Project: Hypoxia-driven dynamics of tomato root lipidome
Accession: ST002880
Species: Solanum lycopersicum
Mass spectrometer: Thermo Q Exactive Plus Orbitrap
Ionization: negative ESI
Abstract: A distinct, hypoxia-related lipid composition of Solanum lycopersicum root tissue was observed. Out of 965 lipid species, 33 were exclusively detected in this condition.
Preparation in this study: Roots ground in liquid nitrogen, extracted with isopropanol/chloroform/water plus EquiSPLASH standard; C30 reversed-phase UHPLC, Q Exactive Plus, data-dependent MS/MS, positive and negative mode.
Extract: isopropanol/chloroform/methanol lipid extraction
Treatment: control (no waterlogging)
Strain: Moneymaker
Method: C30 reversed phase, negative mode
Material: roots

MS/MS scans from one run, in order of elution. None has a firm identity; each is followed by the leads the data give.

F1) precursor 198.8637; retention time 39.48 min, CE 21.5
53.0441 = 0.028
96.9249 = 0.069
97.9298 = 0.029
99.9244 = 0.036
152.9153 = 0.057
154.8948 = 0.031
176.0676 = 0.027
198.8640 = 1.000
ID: Reads as inorganic or metal-containing ion. (p = 0.80)

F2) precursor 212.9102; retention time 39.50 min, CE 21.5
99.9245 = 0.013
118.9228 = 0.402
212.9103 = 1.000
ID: Reads as inorganic or metal-containing ion. (p = 0.80)

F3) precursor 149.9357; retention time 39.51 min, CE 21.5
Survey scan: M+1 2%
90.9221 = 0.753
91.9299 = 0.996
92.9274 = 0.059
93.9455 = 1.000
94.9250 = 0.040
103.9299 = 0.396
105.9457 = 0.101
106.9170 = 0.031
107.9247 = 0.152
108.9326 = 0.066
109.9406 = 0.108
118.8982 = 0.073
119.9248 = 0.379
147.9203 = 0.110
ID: Reads as inorganic or metal-containing ion. (p = 0.80)

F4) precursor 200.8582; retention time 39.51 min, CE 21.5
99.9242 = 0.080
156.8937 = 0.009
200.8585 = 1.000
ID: Reads as inorganic or metal-containing ion. A better scan would help confirm this. (p = 0.78)

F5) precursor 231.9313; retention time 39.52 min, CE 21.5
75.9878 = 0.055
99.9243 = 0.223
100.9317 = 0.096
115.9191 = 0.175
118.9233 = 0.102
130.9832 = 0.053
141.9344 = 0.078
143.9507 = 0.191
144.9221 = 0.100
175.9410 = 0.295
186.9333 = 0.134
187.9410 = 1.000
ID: Reads as inorganic or metal-containing ion. (p = 0.80)

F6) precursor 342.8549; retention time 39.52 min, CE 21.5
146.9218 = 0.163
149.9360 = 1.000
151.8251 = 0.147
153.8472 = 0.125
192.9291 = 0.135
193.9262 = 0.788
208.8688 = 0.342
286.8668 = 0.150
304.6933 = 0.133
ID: Reads as inorganic or metal-containing ion. (p = 0.80)

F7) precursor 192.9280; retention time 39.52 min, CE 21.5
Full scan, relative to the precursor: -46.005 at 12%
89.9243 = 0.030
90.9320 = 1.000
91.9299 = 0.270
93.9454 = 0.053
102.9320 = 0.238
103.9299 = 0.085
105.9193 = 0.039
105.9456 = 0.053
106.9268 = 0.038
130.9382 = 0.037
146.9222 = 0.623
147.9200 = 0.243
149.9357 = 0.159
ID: Reads as inorganic or metal-containing ion. (p = 0.80)

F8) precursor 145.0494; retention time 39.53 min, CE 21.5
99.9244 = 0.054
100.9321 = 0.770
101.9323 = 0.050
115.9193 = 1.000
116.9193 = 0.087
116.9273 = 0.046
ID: Reads as inorganic or metal-containing ion. (p = 0.80) The spectrum may be mixed.
